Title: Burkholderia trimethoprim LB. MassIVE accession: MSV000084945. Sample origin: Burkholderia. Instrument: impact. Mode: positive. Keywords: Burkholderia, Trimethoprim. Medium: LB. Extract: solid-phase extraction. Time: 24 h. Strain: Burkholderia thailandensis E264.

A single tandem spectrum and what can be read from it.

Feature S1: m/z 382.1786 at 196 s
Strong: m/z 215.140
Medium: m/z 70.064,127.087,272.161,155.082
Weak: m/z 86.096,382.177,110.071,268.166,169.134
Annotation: [M+Na]+ of C16H29N3O4S; a weak lead is Ile-Pro-Met, CCC(C)C(N)C(=O)N1CCCC1C(=O)NC(CCSC)C(=O)O or something close to it. This ion alone may not settle the call.
Assigned peaks: 382.177 = C16H29N3NaO4S+ precursor; 268.166 = C13H22N3O3+; 215.140 = C10H19N2O3+; 169.134 = C9H17N2O+; 155.082 = C7H11N2O2+; 127.087 = C6H11N2O+; 110.071 = C5H8N3+; 86.096 = C5H12N+
